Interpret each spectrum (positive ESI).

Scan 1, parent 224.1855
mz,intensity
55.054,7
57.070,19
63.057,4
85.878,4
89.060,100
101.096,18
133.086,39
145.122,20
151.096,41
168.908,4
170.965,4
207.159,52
Unassigned. tR 10.2 min.

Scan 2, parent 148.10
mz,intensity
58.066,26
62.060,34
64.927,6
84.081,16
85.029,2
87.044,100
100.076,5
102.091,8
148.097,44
Unknown. tR 10.2 min.

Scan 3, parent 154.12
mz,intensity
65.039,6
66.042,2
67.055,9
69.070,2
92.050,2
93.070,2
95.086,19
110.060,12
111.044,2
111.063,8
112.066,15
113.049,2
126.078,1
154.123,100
No annotation. tR 10.2 min.

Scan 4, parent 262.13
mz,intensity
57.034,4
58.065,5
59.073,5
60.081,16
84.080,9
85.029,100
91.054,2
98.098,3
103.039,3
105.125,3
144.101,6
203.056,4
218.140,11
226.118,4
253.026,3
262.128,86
Small ions: 85.029 C4H5O2+, 60.081 C3H10N+, 58.065 C3H8N+. Possible markers: 85.029 (the acylcarnitine marker). tR 10.3 min.

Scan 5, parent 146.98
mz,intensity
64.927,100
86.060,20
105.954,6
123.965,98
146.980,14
Reads as inorganic or metal-containing ion. Confidence 0.80. tR 10.3 min.

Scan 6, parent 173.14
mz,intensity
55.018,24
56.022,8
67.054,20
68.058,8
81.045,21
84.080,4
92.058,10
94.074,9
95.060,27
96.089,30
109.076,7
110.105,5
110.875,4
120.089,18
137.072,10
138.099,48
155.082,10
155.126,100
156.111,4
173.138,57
Unknown. tR 10.3 min.

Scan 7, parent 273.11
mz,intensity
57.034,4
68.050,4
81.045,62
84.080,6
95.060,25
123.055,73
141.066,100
Small ions: 141.066 C6H9N2O2+, 95.060 C5H7N2+, 84.080 C5H10N+, 81.045 C4H5N2+. tR 10.3 min.

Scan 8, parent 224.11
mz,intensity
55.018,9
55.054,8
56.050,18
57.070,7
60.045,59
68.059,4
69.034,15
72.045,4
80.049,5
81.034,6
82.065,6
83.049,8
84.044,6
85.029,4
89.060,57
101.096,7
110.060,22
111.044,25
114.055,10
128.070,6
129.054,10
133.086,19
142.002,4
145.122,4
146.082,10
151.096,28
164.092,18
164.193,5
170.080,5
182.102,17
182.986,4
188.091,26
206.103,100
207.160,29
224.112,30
Small ions: 110.060 C6H8NO+, 84.044 C4H6NO+, 83.049 C5H7O+, 82.065 C5H8N+, 81.034 C5H5O+, 80.049 C5H6N+, 69.034 C4H5O+, 60.045 C2H6NO+, 57.070 C4H9+, 56.050 C3H6N+, 55.054 C4H7+, 55.018 C3H3O+. tR 10.3 min.

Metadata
Species: Homo sapiens
MS platform: Q Exactive
Study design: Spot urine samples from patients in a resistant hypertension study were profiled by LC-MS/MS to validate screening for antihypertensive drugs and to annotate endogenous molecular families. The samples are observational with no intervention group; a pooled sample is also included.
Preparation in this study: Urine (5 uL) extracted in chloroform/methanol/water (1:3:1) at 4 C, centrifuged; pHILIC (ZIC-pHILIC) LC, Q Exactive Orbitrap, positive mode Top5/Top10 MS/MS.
Clinical group: resistant hypertension patients
Extract: chloroform/methanol/water (1:3:1)
Method: pHILIC, Q Exactive, positive mode MS/MS
Smoking: NonSmoker
Material: urine
Data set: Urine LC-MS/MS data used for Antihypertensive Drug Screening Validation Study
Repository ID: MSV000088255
